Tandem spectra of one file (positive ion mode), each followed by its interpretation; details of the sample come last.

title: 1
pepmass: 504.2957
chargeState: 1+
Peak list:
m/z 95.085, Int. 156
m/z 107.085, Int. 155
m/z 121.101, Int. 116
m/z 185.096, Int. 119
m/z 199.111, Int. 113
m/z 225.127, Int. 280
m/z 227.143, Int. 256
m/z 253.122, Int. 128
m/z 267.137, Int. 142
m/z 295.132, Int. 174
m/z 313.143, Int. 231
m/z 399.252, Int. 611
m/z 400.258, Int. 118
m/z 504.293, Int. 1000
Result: Low-mass fragments fit 121.101 C9H13+, 107.085 C8H11+, 95.085 C7H11+. Ranked ion formulas (unconfirmed): C28H42NO7+ 0.15. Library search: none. Retention time: 4.5 min.

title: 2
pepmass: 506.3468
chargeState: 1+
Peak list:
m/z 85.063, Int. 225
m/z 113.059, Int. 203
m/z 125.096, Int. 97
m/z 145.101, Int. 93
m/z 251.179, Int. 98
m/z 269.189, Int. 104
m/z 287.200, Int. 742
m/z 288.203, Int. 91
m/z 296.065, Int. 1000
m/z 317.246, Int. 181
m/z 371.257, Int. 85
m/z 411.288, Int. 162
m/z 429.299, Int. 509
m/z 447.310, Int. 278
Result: Likely formula C29H44O6 ([M+NH4]+, ion C29H48NO6+). Confidence 0.79. Retention time: 5.1 min.
Possible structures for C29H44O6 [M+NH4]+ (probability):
  CC(=O)OC1CC(C)COC12OC1CC3C4CC(=O)C5CC(O)CCC5(C)C4CCC3(C)C1C2C: 16%
  something else: 84%
Fragment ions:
  m/z 113.059 C6H9O2+
  m/z 125.096 C8H13O+
  m/z 145.101 C11H13+
  m/z 251.179 C19H23+
  m/z 269.189 C19H25O+
  m/z 287.200 C19H27O2+
  m/z 317.246 C21H33O2+
  m/z 371.257 C24H35O3+
  m/z 411.288 C27H39O3+ (C2H9NO3 lost)
  m/z 429.299 C27H41O4+ (C2H7NO2 lost)
  m/z 447.310 C27H43O5+ (C2H5NO lost)

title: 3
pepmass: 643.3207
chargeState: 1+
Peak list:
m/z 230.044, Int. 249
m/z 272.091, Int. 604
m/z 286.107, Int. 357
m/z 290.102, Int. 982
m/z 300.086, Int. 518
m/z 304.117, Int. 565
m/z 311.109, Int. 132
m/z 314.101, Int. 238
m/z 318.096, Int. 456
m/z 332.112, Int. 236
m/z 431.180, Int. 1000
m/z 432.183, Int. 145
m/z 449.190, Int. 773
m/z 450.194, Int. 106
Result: Tentative composition C34H47N2O10+. Confidence 0.62. Retention time: 6.8 min.
Fragment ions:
  m/z 230.044 C12H8NO4+
  m/z 272.091 C15H14NO4+
  m/z 286.107 C16H16NO4+
  m/z 290.102 C15H16NO5+
  m/z 300.086 C16H14NO5+
  m/z 304.117 C16H18NO5+
  m/z 314.101 C17H16NO5+
  m/z 318.096 C16H16NO6+
  m/z 332.112 C17H18NO6+
  m/z 431.180 C22H27N2O7+
  m/z 449.190 C22H29N2O8+

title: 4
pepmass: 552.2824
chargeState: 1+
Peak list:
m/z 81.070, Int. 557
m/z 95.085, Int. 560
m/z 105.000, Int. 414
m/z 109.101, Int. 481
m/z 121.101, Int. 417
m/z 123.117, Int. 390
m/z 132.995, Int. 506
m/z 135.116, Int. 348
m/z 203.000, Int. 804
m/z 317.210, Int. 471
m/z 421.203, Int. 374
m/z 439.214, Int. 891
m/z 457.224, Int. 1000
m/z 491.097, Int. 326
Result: Low-mass fragments fit 135.116 C10H15+, 123.117 C9H15+, 121.101 C9H13+, 109.101 C8H13+, 95.085 C7H11+, 81.070 C6H9+. Ranked ion formulas (unconfirmed): C25H46NO10S+ 0.12. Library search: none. Retention time: 5.4 min.

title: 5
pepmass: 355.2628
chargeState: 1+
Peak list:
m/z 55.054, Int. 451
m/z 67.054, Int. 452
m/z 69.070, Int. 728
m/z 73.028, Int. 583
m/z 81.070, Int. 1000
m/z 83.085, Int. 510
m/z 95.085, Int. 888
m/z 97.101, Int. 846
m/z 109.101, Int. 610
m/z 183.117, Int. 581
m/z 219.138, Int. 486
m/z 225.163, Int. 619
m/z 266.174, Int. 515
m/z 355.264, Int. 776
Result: Tentative composition C24H35O2+. A better scan would help confirm this. Confidence 0.83. Retention time: 6.9 min.
Fragment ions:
  m/z 55.054 C4H7+
  m/z 67.054 C5H7+
  m/z 69.070 C5H9+
  m/z 73.028 C3H5O2+
  m/z 81.070 C6H9+
  m/z 83.085 C6H11+
  m/z 95.085 C7H11+
  m/z 97.101 C7H13+
  m/z 109.101 C8H13+
  m/z 183.117 C14H15+
  m/z 219.138 C14H19O2+
  m/z 225.163 C17H21+
  m/z 355.264 C24H35O2+ precursor

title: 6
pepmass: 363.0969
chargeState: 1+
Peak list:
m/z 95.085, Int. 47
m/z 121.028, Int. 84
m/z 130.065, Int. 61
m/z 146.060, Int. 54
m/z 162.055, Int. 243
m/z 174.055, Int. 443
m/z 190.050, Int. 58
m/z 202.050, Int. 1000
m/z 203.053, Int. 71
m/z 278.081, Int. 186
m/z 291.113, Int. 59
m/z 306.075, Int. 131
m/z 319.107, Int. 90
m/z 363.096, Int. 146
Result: Ranked ion formulas (unconfirmed): C20H15N2O5+ 0.72. If right, neutral C20H14N2O5, [M+H]+. If C20H15N2O5+: main product ions: 319.107 C19H15N2O3+, 306.075 C18H12NO4+, 291.113 C18H15N2O2+, 278.081 C17H12NO3+, 202.050 C11H8NO3+, 190.050 C10H8NO3+, 174.055 C10H8NO2+, 162.055 C9H8NO2+, 146.060 C9H8NO+, 130.065 C9H8N+, 121.028 C7H5O2+. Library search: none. Retention time: 4.5 min.

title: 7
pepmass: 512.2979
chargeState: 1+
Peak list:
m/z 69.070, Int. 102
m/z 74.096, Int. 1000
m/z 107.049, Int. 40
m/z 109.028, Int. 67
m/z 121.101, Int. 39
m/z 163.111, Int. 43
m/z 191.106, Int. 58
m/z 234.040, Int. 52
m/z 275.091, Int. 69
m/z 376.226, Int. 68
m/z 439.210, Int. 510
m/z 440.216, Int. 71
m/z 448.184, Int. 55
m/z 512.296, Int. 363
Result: Tentative composition C30H42NO6+. A better scan would help confirm this. Confidence 0.72. Retention time: 6.1 min.
Fragment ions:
  m/z 69.070 C5H9+
  m/z 74.096 C4H12N+
  m/z 107.049 C7H7O+
  m/z 109.028 C6H5O2+
  m/z 163.111 C11H15O+
  m/z 191.106 C12H15O2+
  m/z 234.040 C11H8NO5+
  m/z 275.091 C15H15O5+
  m/z 376.226 C25H30NO2+
  m/z 439.210 C26H31O6+ (C4H11N lost)
  m/z 512.296 C30H42NO6+ precursor

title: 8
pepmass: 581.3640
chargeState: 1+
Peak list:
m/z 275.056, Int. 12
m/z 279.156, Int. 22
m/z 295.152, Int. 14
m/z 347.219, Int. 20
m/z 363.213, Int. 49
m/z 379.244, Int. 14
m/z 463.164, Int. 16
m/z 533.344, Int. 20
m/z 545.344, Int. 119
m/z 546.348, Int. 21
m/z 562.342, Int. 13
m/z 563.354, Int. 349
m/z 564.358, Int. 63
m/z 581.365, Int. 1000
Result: Likely formula C30H54O9 ([M+Na]+, ion C30H54NaO9+). Confidence 0.88. Retention time: 4.6 min.
Fragment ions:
  m/z 279.156 C14H24NaO4+
  m/z 295.152 C14H24NaO5+
  m/z 347.219 C19H32NaO4+
  m/z 363.213 C19H32NaO5+
  m/z 379.244 C20H36NaO5+
  m/z 533.344 C29H50NaO7+ (CH4O2 lost)
  m/z 563.354 C30H52NaO8+ (H2O lost)
  m/z 581.365 C30H54NaO9+ precursor

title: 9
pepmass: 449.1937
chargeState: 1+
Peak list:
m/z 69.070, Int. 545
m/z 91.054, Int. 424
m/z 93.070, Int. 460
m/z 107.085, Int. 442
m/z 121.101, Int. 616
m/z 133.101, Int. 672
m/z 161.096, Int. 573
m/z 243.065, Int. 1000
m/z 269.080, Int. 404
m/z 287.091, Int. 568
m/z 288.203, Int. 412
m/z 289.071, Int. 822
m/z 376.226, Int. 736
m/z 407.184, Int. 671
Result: Losses from the precursor: C2H2O to 407.184. Low-mass fragments fit 133.101 C10H13+, 121.101 C9H13+, 107.085 C8H11+, 93.070 C7H9+, 91.054 C7H7+, 69.070 C5H9+. Possible markers: 91.054 (benzyl or tropylium). No confident formula. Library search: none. Retention time: 6.5 min.

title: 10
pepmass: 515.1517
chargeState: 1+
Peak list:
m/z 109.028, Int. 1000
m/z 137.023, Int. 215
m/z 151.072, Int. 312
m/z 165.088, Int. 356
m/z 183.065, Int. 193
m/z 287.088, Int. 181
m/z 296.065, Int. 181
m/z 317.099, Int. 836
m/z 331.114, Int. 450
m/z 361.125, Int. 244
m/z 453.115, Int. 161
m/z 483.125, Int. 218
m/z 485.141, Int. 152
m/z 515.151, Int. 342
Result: Likely formula C24H28O11 ([M+Na]+, ion C24H28NaO11+). Confidence 0.78. Retention time: 4.9 min.
Fragment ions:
  m/z 109.028 C6H5O2+
  m/z 137.023 C7H5O3+
  m/z 151.072 C7H12NaO2+
  m/z 165.088 C8H14NaO2+
  m/z 183.065 C9H11O4+
  m/z 287.088 C14H16NaO5+
  m/z 296.065 C15H13NaO5+•
  m/z 317.099 C15H18NaO6+
  m/z 331.114 C16H20NaO6+
  m/z 361.125 C17H22NaO7+
  m/z 453.115 C22H22NaO9+ (C2H6O2 lost)
  m/z 483.125 C23H24NaO10+ (CH4O lost)
  m/z 485.141 C23H26NaO10+ (CH2O lost)
  m/z 515.151 C24H28NaO11+ precursor

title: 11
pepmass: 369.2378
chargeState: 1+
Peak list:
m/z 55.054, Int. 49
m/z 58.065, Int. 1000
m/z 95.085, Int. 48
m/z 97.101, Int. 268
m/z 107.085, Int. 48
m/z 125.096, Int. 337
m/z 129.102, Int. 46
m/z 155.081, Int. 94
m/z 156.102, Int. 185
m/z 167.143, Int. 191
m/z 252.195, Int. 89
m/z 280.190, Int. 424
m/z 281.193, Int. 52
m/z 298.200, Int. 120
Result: Likely formula C19H32N2O5 ([M+H]+, ion C19H33N2O5+). Confidence 0.79. Retention time: 4.8 min.
Fragment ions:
  m/z 55.054 C4H7+
  m/z 58.065 C3H8N+
  m/z 95.085 C7H11+
  m/z 97.101 C7H13+
  m/z 107.085 C8H11+
  m/z 125.096 C8H13O+
  m/z 129.102 C6H13N2O+
  m/z 155.081 C7H11N2O2+
  m/z 156.102 C8H14NO2+
  m/z 167.143 C11H19O+
  m/z 252.195 C15H26NO2+
  m/z 280.190 C16H26NO3+ (C3H7NO2 lost)
  m/z 298.200 C16H28NO4+ (C3H5NO lost)

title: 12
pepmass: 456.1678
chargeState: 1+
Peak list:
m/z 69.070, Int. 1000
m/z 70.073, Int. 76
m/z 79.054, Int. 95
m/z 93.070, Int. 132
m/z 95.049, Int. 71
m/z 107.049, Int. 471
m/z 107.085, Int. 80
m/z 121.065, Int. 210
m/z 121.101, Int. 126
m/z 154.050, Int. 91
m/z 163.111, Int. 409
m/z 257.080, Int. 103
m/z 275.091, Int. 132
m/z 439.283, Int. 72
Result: Low-mass fragments fit 163.111 C11H15O+, 154.050 C7H8NO3+, 121.101 C9H13+, 121.065 C8H9O+, 107.085 C8H11+, 107.049 C7H7O+, 95.049 C6H7O+, 93.070 C7H9+, 79.054 C6H7+, 69.070 C5H9+. Ranked ion formulas (unconfirmed): C21H30NO8S+ 0.31. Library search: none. Retention time: 6.3 min.

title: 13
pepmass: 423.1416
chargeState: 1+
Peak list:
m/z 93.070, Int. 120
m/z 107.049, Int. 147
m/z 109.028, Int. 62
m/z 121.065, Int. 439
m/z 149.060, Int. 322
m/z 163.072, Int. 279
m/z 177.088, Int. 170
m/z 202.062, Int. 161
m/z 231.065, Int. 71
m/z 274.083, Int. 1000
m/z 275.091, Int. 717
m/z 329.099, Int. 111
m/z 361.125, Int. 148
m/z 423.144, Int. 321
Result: Low-mass fragments fit 121.065 C8H9O+, 109.028 C6H5O2+, 107.049 C7H7O+, 93.070 C7H9+. Ranked ion formulas (unconfirmed): C22H24NaO7+ 0.12. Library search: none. Retention time: 4.6 min.

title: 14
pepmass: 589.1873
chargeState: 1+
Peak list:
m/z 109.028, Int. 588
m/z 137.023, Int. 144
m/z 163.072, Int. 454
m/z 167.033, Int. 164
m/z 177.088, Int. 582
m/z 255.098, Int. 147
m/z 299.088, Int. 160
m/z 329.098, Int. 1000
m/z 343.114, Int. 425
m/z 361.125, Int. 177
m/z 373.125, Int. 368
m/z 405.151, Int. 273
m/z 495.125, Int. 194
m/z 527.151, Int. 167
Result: Low-mass fragments fit 109.028 C6H5O2+. No confident formula. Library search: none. Retention time: 5.1 min.

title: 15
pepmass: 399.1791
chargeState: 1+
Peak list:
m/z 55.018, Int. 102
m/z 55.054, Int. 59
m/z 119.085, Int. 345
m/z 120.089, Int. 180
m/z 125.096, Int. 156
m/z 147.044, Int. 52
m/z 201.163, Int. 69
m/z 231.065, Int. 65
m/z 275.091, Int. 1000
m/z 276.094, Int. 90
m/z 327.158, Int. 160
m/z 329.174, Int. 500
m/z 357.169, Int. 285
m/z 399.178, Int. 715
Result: Tentative composition C23H27O6+. Confidence 0.65. Retention time: 5.8 min.
Fragment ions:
  m/z 55.018 C3H3O+
  m/z 55.054 C4H7+
  m/z 119.085 C9H11+
  m/z 125.096 C8H13O+
  m/z 147.044 C9H7O2+
  m/z 201.163 C15H21+
  m/z 231.065 C13H11O4+
  m/z 275.091 C15H15O5+
  m/z 327.158 C20H23O4+ (C3H4O2 lost)
  m/z 329.174 C20H25O4+ (C3H2O2 lost)
  m/z 357.169 C21H25O5+ (C2H2O lost)
  m/z 399.178 C23H27O6+ precursor

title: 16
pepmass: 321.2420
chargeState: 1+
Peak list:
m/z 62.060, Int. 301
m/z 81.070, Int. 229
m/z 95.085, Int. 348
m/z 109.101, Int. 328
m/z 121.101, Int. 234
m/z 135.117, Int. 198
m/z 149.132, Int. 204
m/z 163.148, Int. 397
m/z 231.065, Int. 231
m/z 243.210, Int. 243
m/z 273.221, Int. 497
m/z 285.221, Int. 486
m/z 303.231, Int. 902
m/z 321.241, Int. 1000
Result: Likely formula C20H32O3 ([M+H]+, ion C20H33O3+). Confidence 0.84. Retention time: 4.9 min.
Fragment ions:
  m/z 81.070 C6H9+
  m/z 95.085 C7H11+
  m/z 109.101 C8H13+
  m/z 121.101 C9H13+
  m/z 135.117 C10H15+
  m/z 149.132 C11H17+
  m/z 163.148 C12H19+
  m/z 243.210 C18H27+ (C2H6O3 lost)
  m/z 273.221 C19H29O+ (CH4O2 lost)
  m/z 285.221 C20H29O+ (2 H2O lost)
  m/z 303.231 C20H31O2+ (H2O lost)
  m/z 321.241 C20H33O3+ precursor

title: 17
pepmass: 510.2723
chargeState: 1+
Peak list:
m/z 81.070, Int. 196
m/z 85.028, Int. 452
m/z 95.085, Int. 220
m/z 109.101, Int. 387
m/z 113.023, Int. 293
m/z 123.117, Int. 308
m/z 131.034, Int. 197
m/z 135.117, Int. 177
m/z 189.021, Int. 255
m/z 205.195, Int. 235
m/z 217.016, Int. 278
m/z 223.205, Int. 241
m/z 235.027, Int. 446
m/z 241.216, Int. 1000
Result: Low-mass fragments fit 135.117 C10H15+, 131.034 C5H7O4+, 123.117 C9H15+, 113.023 C5H5O3+, 109.101 C8H13+, 95.085 C7H11+, 85.028 C4H5O2+, 81.070 C6H9+. Ranked ion formulas (unconfirmed): C23H44NO9S+ 0.26. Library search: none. Retention time: 4.7 min.

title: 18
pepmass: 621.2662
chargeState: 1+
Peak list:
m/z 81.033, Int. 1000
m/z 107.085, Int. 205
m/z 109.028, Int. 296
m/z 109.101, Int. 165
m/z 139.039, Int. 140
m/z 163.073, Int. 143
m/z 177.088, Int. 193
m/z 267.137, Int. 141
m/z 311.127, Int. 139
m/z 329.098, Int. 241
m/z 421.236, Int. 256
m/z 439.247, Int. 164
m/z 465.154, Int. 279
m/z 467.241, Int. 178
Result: Low-mass fragments fit 139.039 C7H7O3+, 109.101 C8H13+, 109.028 C6H5O2+, 107.085 C8H11+, 81.033 C5H5O+. Ranked ion formulas (unconfirmed): C33H42NaO10+ 0.21. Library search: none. Retention time: 5.6 min.

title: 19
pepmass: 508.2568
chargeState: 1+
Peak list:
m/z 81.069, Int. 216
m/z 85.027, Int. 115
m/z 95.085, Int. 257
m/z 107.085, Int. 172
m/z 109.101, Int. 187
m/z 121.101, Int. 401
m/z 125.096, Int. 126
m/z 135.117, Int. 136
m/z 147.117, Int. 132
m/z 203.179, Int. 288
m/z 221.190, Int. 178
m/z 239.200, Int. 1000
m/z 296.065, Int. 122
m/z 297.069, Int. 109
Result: Low-mass fragments fit 147.117 C11H15+, 135.117 C10H15+, 125.096 C8H13O+, 121.101 C9H13+, 109.101 C8H13+, 107.085 C8H11+, 95.085 C7H11+. No confident formula. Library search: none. Retention time: 4.8 min.

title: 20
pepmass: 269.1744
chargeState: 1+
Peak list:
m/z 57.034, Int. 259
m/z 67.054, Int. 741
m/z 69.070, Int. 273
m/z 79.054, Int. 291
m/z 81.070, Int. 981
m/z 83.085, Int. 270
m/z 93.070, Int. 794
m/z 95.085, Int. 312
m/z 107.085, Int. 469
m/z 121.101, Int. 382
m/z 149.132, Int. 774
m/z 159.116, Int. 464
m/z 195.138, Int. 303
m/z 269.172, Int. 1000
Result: Ranked ion formulas (unconfirmed): C15H25O4+ 0.85. If C15H25O4+: fragment formulas: 195.138 C12H19O2+, 159.116 C12H15+, 149.132 C11H17+, 121.101 C9H13+, 107.085 C8H11+, 95.085 C7H11+, 93.070 C7H9+, 83.085 C6H11+, 81.070 C6H9+, 79.054 C6H7+, 69.070 C5H9+, 67.054 C5H7+, 57.034 C3H5O+. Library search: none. Retention time: 5.3 min.

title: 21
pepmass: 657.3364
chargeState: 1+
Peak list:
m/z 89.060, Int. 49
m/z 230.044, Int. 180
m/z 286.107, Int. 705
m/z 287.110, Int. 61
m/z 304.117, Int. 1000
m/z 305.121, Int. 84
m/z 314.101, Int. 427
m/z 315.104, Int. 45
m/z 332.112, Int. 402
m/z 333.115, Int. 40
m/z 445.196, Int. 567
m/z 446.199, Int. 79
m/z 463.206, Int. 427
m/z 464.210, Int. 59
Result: Tentative composition C35H49N2O10+. Confidence 0.65. Retention time: 7.0 min.
Fragment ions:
  m/z 230.044 C12H8NO4+
  m/z 286.107 C16H16NO4+
  m/z 304.117 C16H18NO5+
  m/z 314.101 C17H16NO5+
  m/z 332.112 C17H18NO6+
  m/z 445.196 C23H29N2O7+
  m/z 463.206 C23H31N2O8+

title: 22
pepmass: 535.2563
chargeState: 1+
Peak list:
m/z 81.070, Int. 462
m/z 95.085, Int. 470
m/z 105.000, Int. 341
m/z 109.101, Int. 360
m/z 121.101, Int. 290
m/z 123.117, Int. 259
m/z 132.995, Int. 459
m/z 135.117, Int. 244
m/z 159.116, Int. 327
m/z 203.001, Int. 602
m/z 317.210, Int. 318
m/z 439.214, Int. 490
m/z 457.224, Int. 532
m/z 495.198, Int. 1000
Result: Low-mass fragments fit 159.116 C12H15+, 135.117 C10H15+, 123.117 C9H15+, 121.101 C9H13+, 109.101 C8H13+, 95.085 C7H11+, 81.070 C6H9+. No confident formula. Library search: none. Retention time: 5.4 min.

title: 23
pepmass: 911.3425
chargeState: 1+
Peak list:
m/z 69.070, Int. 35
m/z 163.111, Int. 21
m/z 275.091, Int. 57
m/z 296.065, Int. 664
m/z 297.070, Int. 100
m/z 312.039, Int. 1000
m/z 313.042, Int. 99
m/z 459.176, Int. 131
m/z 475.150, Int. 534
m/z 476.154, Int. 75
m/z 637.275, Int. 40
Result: Tentative composition C48H56NaO16+. Another ion of the same compound would help confirm this. Confidence 0.60. Retention time: 6.4 min.
Fragment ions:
  m/z 275.091 C15H15O5+
  m/z 296.065 C15H13NaO5+•
  m/z 459.176 C26H28NaO6+
  m/z 475.150 C29H24NaO5+

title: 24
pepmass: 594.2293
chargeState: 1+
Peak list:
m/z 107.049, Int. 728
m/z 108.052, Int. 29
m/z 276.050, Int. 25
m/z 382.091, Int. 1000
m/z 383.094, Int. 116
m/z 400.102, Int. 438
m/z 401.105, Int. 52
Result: Low-mass fragments fit 107.049 C7H7O+. No confident formula. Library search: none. Retention time: 6.3 min.

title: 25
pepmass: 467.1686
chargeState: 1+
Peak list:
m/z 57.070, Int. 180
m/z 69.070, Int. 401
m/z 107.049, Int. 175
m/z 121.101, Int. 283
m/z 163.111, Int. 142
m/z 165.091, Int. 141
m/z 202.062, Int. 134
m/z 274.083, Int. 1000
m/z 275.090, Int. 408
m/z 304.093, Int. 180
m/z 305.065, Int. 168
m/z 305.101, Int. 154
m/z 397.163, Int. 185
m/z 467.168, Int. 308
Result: Ranked ion formulas (unconfirmed): C26H27O8+ 0.90. If C26H27O8+: assigned ions: 397.163 C23H25O6+, 305.101 C16H17O6+, 305.065 C15H13O7+, 275.090 C15H15O5+, 165.091 C10H13O2+, 163.111 C11H15O+, 121.101 C9H13+, 107.049 C7H7O+, 69.070 C5H9+, 57.070 C4H9+. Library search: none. Retention time: 5.8 min.

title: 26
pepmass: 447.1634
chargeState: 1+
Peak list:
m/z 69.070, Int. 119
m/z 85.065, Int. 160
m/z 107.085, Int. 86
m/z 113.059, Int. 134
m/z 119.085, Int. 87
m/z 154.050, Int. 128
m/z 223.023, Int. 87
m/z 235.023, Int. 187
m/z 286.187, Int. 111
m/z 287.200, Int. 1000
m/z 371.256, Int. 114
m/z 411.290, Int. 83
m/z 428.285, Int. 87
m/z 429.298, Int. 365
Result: Tentative composition C23H27O9+. A better scan would help confirm this. Retention time: 6.4 min.

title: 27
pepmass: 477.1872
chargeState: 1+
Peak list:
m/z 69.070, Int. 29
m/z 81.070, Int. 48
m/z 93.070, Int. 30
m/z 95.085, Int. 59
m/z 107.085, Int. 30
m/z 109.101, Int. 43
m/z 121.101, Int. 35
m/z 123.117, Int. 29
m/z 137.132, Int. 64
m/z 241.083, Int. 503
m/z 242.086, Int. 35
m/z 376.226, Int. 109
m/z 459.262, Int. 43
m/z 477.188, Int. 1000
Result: Likely formula C26H30O7 ([M+Na]+, ion C26H30NaO7+). Confidence 0.83. Retention time: 5.3 min.
Fragment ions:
  m/z 69.070 C5H9+
  m/z 81.070 C6H9+
  m/z 93.070 C7H9+
  m/z 95.085 C7H11+
  m/z 107.085 C8H11+
  m/z 109.101 C8H13+
  m/z 121.101 C9H13+
  m/z 123.117 C9H15+
  m/z 137.132 C10H17+
  m/z 241.083 C13H14NaO3+
  m/z 477.188 C26H30NaO7+ precursor

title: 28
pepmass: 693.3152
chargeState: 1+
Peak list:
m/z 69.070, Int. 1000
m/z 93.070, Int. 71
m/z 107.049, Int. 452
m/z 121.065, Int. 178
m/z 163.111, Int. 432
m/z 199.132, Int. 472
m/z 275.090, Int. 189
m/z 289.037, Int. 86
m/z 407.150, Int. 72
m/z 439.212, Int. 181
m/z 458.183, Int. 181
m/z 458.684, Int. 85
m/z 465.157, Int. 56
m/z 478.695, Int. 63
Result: Low-mass fragments fit 163.111 C11H15O+, 121.065 C8H9O+, 107.049 C7H7O+, 93.070 C7H9+, 69.070 C5H9+. Ranked ion formulas (unconfirmed): C41H45N2O8+ 0.23. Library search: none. Retention time: 6.0 min.

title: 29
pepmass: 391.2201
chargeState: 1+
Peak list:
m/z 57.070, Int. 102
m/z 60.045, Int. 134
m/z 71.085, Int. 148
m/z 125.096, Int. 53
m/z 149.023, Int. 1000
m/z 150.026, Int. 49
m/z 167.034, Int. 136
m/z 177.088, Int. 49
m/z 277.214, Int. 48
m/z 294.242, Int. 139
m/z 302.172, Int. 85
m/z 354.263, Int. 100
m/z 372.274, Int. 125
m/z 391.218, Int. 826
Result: Likely formula C19H32N2O5 ([M+Na]+, ion C19H32N2NaO5+). A better scan would help confirm this. Confidence 0.91. Retention time: 4.8 min.
Fragment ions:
  m/z 57.070 C4H9+
  m/z 60.045 C2H6NO+
  m/z 71.085 C5H11+
  m/z 125.096 C8H13O+
  m/z 149.023 C8H5O3+
  m/z 167.034 C8H7O4+
  m/z 177.088 C9H14NaO2+
  m/z 294.242 C18H32NO2+ (CNNaO3 lost)
  m/z 302.172 C16H25NNaO3+ (C3H7NO2 lost)
  m/z 391.218 C19H32N2NaO5+ precursor

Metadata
Source: Alternaria
Acquired on: Q Exactive
Extract: ethyl acetate
Time: 3 weeks
Method: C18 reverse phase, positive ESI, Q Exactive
Material: fungal culture extract
Data set: Chemical and Genetic Fungal Diversity
